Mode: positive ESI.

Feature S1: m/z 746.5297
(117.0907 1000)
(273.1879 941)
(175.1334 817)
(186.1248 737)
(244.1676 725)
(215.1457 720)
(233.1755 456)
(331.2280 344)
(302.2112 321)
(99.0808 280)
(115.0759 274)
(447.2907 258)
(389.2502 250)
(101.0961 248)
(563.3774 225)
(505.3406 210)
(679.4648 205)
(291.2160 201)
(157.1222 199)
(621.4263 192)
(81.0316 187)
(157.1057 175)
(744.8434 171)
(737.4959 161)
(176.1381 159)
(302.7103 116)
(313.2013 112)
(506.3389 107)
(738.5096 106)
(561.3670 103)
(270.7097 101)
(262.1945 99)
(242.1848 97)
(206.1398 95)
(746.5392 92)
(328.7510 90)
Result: Low-mass fragments fit 115.0759 C6H11O2+, 99.0808 C6H11O+. No confident formula. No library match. Observed at 8.4 min.

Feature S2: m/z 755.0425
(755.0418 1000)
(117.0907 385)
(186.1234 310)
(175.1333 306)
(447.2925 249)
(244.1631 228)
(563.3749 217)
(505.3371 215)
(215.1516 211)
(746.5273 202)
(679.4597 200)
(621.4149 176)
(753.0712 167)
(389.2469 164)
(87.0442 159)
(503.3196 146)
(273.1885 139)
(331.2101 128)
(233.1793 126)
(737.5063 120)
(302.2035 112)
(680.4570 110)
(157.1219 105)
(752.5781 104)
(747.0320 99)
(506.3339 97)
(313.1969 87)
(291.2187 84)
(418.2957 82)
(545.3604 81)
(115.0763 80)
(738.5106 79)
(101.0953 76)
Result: Low-mass fragments fit 115.0763 C6H11O2+, 87.0442 C4H7O2+. No confident formula. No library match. Observed at 8.4 min.

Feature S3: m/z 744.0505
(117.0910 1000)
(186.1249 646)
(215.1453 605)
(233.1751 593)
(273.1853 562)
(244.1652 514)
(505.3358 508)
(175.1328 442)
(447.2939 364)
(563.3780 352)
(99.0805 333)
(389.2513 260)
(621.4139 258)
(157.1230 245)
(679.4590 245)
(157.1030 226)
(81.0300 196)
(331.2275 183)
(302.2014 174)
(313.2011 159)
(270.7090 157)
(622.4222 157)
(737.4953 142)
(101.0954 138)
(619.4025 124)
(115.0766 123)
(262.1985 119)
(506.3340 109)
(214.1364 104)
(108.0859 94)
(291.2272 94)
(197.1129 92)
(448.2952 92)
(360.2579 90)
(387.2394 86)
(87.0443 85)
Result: Low-mass fragments fit 157.1230 C9H17O2+, 87.0443 C4H7O2+. No confident formula. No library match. Observed at 8.4 min.

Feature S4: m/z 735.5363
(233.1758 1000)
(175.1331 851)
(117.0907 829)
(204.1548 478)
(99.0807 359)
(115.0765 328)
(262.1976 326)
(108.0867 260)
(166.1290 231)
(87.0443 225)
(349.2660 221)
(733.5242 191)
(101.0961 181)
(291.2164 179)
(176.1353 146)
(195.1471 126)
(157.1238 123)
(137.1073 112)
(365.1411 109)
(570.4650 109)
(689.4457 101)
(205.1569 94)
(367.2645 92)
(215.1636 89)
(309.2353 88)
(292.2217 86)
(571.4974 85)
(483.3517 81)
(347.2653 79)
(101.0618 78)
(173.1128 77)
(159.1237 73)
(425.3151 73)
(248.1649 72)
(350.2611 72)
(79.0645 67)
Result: Low-mass fragments fit 159.1237 C6H15N4O+, 137.1073 C8H13N2+, 99.0807 C6H11O+, 87.0443 C4H7O2+. No confident formula. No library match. Observed at 8.4 min.

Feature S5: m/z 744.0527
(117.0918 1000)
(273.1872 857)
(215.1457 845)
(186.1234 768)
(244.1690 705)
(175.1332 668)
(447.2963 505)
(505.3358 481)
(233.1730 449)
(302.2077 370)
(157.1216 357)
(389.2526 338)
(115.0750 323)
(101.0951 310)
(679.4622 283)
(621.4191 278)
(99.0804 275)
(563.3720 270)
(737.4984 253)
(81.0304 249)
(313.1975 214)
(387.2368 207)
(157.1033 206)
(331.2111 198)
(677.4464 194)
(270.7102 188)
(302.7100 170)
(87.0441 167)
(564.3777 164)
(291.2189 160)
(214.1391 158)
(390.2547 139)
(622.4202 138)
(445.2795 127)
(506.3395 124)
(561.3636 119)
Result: Low-mass fragments fit 117.0918 C6H13O2+, 87.0441 C4H7O2+. No confident formula. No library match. Observed at 8.4 min.

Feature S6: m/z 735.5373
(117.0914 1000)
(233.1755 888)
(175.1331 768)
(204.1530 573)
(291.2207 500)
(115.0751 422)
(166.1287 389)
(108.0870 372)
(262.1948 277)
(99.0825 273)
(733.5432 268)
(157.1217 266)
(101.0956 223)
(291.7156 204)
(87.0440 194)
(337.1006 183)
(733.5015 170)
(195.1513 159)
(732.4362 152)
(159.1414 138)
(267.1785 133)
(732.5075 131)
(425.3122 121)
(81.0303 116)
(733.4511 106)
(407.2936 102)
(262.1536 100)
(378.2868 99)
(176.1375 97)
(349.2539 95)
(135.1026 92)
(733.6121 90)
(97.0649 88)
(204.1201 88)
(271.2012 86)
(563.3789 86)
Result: Low-mass fragments fit 135.1026 C6H15O3+, 117.0914 C6H13O2+, 87.0440 C4H7O2+. No confident formula. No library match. Observed at 8.4 min.

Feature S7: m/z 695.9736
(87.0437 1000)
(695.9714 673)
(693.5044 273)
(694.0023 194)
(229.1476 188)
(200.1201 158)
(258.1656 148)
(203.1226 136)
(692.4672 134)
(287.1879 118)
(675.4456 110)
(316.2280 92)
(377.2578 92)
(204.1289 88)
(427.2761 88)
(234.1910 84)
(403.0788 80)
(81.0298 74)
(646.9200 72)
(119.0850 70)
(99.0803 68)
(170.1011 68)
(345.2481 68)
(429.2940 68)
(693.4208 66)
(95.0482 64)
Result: Low-mass fragments fit 119.0850 C9H11+, 87.0437 C4H7O2+. No confident formula. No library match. Observed at 8.4 min.

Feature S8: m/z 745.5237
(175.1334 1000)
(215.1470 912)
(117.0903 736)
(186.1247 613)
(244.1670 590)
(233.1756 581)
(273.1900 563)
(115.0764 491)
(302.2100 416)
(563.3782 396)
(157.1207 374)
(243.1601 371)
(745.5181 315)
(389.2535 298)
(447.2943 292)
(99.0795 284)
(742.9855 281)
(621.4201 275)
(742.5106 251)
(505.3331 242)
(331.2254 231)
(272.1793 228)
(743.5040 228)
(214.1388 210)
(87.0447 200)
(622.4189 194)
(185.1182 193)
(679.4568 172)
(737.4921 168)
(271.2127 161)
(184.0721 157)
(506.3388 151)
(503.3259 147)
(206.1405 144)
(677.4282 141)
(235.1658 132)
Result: Low-mass fragments fit 115.0764 C6H11O2+, 87.0447 C4H7O2+. No confident formula. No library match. Observed at 8.5 min.

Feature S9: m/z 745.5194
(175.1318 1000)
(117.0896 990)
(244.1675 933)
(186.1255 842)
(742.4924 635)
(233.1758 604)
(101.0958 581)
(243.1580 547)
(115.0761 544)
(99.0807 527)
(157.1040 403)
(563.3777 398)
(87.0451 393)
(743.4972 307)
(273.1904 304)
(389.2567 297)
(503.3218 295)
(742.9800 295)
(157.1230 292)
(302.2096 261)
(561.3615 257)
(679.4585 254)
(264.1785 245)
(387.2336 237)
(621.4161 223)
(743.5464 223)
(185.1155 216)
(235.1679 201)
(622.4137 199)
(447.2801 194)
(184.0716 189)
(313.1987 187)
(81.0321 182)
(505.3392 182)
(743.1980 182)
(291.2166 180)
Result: Low-mass fragments fit 157.1230 C9H17O2+, 115.0761 C6H11O2+, 99.0807 C6H11O+, 87.0451 C4H7O2+. No confident formula. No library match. Observed at 8.5 min.

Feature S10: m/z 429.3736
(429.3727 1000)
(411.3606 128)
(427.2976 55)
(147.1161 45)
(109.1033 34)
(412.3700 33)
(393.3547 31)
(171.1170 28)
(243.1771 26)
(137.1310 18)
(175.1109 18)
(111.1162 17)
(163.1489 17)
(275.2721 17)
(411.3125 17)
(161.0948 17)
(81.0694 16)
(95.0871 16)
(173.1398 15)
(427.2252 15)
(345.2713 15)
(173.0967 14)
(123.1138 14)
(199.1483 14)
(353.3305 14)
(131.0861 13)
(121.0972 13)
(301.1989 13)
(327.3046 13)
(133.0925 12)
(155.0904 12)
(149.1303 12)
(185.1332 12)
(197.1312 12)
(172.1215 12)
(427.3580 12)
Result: Best ion formula, uncertain: C29H49O2+. Observed at 8.5 min.
Peak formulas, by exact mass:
81.0694 = C6H9+
111.1162 = C8H15+
131.0861 = C10H11+
147.1161 = C11H15+
163.1489 = C12H19+
171.1170 = C13H15+
173.0967 = C12H13O+
185.1332 = C14H17+
199.1483 = C15H19+
275.2721 = C20H35+
327.3046 = C24H39+
411.3606 = C29H47O+ (H2O lost)
412.3700 = C29H48O+•
429.3727 = precursor

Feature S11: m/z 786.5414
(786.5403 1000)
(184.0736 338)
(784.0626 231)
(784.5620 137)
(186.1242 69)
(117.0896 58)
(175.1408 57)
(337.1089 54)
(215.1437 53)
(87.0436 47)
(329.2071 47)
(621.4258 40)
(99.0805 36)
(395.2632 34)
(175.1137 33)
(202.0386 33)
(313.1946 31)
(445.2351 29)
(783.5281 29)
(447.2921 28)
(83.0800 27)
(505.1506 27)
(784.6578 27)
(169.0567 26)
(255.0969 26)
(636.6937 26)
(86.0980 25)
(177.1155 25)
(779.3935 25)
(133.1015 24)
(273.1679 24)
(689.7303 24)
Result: A weak lead: PC O-38:9, C46H76NO7P, [M+H]+. This scan alone may not settle the call. Observed at 8.5 min.
Peak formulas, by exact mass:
87.0436 = C4H7O2+
99.0805 = C6H11O+
133.1015 = C10H13+
184.0736 = C5H15NO4P+
215.1437 = C15H19O+
395.2632 = C29H33N+•
445.2351 = C22H38O7P+
447.2921 = C30H39O3+
621.4258 = C36H62O6P+
786.5403 = precursor

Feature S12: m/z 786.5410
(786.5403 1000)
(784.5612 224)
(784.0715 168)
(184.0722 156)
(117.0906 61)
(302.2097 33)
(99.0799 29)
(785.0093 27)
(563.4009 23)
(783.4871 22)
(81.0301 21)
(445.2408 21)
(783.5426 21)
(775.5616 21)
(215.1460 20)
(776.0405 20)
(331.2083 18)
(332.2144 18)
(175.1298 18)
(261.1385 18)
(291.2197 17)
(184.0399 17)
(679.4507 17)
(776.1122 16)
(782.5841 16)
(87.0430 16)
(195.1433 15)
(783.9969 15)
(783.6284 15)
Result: Best ion formula, uncertain: C46H77NO7P+. This scan alone may not settle the call. Observed at 8.5 min.

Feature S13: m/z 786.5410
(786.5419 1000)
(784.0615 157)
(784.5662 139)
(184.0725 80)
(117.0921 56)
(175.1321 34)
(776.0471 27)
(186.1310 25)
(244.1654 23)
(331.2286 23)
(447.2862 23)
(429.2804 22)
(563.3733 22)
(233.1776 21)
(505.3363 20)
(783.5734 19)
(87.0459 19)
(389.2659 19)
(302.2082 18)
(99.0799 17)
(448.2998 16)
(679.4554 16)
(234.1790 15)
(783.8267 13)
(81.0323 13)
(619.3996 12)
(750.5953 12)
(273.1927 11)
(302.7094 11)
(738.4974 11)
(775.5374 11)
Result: Best ion formula, uncertain: C46H77NO7P+. This scan alone may not settle the call. Observed at 8.5 min.

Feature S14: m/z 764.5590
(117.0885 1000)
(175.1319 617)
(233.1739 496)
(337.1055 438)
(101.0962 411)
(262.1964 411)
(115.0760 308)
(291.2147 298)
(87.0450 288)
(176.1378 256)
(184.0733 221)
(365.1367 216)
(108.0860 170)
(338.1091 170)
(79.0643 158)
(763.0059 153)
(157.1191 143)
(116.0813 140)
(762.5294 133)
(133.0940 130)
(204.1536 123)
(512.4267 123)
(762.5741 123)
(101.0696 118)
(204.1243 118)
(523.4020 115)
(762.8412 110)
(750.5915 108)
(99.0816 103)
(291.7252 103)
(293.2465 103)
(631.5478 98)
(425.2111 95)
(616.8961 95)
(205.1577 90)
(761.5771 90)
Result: Best ion formula, uncertain: C44H79NO7P+. This scan alone may not settle the call. Observed at 8.5 min.

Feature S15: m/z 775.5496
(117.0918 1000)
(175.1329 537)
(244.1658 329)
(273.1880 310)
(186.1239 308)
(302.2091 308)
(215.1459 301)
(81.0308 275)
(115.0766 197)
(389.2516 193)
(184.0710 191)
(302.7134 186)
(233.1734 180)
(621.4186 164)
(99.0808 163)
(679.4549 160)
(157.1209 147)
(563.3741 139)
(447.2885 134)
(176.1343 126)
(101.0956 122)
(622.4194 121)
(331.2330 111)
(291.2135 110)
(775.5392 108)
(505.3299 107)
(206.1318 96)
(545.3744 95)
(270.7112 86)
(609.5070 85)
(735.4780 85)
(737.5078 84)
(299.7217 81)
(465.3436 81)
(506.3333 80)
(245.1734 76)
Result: Low-mass fragments fit 117.0918 C6H13O2+, 99.0808 C6H11O+. No confident formula. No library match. Observed at 8.5 min.

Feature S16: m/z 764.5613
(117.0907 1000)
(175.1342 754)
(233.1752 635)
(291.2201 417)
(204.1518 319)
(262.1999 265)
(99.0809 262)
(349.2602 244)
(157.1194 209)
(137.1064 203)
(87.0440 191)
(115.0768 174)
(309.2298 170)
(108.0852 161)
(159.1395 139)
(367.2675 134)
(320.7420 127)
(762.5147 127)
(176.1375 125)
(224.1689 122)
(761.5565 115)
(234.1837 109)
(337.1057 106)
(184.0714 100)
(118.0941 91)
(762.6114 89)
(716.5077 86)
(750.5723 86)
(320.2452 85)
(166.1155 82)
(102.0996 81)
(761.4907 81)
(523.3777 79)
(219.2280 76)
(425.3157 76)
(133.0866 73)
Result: A weak lead: PC 36:4, C44H80NO8P, [M+H-H2O]+. This scan alone may not settle the call. Observed at 8.6 min.
Peak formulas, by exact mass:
87.0440 = C4H7O2+
99.0809 = C6H11O+
117.0907 = C6H13O2+
233.1752 = C12H25O4+
291.2201 = C18H29NO2+•
309.2298 = C18H31NO3+•
523.3777 = C27H56O7P+

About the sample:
Organism or sample type: Homo sapiens
MS platform: maXis
This injection: material: feces
Project: Danone fermentation study
Accession: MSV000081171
